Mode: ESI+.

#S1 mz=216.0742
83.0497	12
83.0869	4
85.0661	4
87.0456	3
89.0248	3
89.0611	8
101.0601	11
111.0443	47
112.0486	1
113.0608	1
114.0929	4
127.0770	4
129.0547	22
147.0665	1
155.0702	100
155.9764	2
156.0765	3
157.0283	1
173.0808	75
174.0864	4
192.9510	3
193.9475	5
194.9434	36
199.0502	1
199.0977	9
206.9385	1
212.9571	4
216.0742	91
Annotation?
Tentative composition C9H11N3NaO2+. This ion alone may not settle the call. RT 1.0 min.

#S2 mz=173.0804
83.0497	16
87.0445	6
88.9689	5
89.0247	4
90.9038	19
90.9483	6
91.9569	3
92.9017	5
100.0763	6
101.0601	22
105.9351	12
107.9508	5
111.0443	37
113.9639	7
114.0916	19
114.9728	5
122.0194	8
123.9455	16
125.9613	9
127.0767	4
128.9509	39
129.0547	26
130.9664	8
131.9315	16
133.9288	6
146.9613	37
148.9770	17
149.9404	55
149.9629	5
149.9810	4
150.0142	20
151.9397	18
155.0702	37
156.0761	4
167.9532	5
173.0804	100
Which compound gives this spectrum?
Tentative composition C8H13O4+. May be an in-source fragment. Some main peaks are unassigned, so the spectrum may be mixed. RT 1.0 min.

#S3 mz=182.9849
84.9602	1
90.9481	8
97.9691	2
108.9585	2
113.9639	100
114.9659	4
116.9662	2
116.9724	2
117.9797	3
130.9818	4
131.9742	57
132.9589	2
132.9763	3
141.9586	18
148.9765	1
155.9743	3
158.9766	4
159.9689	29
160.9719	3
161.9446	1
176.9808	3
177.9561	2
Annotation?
Likely inorganic or metal-containing ion. Confidence 0.80. RT 1.0 min.

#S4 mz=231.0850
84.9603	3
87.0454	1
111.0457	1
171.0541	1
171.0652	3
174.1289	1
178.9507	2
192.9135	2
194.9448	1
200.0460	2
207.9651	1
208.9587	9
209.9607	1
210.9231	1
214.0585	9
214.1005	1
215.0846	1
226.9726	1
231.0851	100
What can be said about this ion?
Mass differences fit NH3 to 214.0585, C2H4O2 to 171.0652. Tentative composition C9H12N4NaO2+. This scan alone may not settle the call. RT 1.0 min.

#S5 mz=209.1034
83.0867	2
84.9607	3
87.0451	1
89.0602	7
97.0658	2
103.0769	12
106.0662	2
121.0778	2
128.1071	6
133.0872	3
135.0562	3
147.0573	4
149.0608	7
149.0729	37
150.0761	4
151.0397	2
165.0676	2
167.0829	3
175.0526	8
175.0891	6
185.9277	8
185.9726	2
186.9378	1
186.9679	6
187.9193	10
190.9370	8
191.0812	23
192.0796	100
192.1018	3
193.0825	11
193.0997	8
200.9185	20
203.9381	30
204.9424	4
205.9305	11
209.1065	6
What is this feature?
Composition C9H13N4O2+; not identified further. This scan alone may not settle the call. Some main peaks are unassigned, so the spectrum may be mixed. RT 1.0 min.

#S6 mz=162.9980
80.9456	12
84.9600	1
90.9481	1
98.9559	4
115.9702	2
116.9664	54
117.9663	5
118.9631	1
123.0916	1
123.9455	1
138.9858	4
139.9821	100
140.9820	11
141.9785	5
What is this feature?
Likely inorganic or metal-containing ion. Confidence 0.80. RT 1.0 min.

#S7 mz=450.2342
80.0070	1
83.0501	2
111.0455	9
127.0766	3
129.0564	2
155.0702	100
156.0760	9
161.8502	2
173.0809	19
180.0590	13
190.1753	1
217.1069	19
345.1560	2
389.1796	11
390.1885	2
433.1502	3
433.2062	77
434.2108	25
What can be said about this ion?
Mass differences fit NH3 to 433.2062. [M+NH4]+ of C20H32O10, probably 1,4,7,14,17,20-hexaoxacyclohexacosane-8,13,21,26-tetrone, O=C1CCCCC(=O)OCCOCCOC(=O)CCCCC(=O)OCCOCCO1. Likely class: Carboxylic acids and derivatives. Confidence 0.73. RT 0.9 min.
Candidates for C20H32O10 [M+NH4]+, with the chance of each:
- 1,4,7,14,17,20-hexaoxacyclohexacosane-8,13,21,26-tetrone, O=C1CCCCC(=O)OCCOCCOC(=O)CCCCC(=O)OCCOCCO1, p=73%
- something else, p=27%

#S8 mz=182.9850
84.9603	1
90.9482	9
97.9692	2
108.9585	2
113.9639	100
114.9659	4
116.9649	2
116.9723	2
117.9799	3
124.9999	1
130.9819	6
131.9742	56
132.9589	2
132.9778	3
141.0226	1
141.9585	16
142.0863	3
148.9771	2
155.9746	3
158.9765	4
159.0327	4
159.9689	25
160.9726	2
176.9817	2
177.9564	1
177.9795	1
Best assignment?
Likely inorganic or metal-containing ion. Confidence 0.80. RT 0.9 min.

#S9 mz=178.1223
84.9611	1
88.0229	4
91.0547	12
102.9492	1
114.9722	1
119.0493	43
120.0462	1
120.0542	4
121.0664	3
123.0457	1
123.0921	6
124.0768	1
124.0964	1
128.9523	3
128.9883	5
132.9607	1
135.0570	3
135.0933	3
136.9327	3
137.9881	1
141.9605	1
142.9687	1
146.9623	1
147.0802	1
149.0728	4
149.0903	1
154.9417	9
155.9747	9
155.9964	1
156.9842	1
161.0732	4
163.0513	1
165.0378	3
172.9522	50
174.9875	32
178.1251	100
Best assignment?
Mass differences fit C3H9N to 119.0493. By mass alone: 123.0921 C7H11N2+, 91.0547 C7H7+. Commonly read as 91.0547 (benzyl or tropylium), though other structures fit. No formula scored well. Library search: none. RT 1.0 min.

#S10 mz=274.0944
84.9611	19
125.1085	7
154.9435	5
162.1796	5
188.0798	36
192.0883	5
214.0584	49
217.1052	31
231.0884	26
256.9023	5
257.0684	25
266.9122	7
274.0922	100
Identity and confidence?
Mass differences fit NH3 to 257.0684, HNCO to 231.0884. By mass alone: 125.1085 C7H13N2+. No formula scored well. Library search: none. RT 1.0 min.

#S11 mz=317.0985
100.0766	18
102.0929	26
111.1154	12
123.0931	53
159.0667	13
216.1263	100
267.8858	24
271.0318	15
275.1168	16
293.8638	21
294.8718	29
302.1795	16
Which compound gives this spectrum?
By mass alone: 123.0931 C7H11N2+, 102.0929 C5H12NO+. No formula scored well. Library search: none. RT 0.9 min.

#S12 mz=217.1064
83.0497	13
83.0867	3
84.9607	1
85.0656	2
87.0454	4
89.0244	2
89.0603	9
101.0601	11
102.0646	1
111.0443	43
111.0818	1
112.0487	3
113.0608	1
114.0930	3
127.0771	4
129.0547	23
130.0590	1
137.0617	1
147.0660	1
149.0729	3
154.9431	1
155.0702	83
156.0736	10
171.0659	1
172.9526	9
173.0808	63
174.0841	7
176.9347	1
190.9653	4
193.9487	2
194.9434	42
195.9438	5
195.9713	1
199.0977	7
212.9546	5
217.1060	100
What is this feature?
[M+H]+ of C10H16O5; best candidate, uncertain: Lactone G (AA-DEG), O=C1CCCCC(=O)OCCOCCO1. Confidence 0.62. RT 1.0 min.
Candidates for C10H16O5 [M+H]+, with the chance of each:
- Lactone G (AA-DEG), O=C1CCCCC(=O)OCCOCCO1, p=62%
- something else, p=38%

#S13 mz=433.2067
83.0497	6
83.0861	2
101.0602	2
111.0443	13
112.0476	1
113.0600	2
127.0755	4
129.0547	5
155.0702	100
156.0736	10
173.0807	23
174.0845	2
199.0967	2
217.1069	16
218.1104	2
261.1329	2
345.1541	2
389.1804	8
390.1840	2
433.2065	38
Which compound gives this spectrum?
[M+H]+ of C20H32O10; best candidate, uncertain: 1,4,7,14,17,20-hexaoxacyclohexacosane-8,13,21,26-tetrone, O=C1CCCCC(=O)OCCOCCOC(=O)CCCCC(=O)OCCOCCO1. Likely class: Carboxylic acids and derivatives. Confidence 0.67. RT 1.0 min.
Candidates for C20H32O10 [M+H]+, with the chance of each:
- 1,4,7,14,17,20-hexaoxacyclohexacosane-8,13,21,26-tetrone, O=C1CCCCC(=O)OCCOCCOC(=O)CCCCC(=O)OCCOCCO1, p=67%
- something else, p=33%

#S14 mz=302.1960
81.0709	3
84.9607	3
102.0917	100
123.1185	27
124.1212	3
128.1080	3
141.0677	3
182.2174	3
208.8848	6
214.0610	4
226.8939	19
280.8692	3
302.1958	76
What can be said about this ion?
[M+H]+ of C15H27NO5; best candidate, uncertain: CC1(C)CC(OC(=O)CCC(=O)O)CC(C)(C)N1CCO. Confidence 0.63. RT 0.9 min.
Candidates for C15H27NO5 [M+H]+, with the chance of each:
- CC1(C)CC(OC(=O)CCC(=O)O)CC(C)(C)N1CCO, p=63%
- CC1(C)CC(O)CC(C)(C)N1CCOC(=O)CCC(=O)O, p=5%
- CCON1C(C)(C)CC(OC(=O)CCC(=O)O)CC1(C)C, p=4%
- CC(O)N1C(C)(C)CC(OC(=O)CCC(=O)O)CC1(C)C, p=3%
- something else, p=25%

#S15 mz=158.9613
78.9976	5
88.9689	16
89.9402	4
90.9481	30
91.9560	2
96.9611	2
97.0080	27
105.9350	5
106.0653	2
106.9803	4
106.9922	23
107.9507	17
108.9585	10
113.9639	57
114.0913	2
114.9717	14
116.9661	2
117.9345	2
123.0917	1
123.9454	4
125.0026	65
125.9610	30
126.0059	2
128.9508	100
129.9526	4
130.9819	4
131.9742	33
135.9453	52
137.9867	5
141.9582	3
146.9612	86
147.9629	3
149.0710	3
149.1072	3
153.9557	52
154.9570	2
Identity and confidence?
Likely inorganic or metal-containing ion. Confidence 0.80. RT 1.0 min.

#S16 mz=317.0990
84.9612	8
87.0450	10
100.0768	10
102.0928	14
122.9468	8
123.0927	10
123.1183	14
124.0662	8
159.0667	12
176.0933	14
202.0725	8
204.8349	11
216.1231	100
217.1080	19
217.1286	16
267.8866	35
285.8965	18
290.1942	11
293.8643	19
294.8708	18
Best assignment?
By mass alone: 123.1183 C9H15+, 102.0928 C5H12NO+, 87.0450 C4H7O2+. No formula scored well. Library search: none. RT 1.0 min.

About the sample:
Source: Homo sapiens
MS platform: Q Exactive
Preparation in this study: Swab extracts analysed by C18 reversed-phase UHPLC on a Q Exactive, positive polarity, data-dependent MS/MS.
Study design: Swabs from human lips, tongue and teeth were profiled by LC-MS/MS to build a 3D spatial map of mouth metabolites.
Method: C18 RP-UHPLC, Q Exactive, positive mode
Material: mouth swab
Dataset: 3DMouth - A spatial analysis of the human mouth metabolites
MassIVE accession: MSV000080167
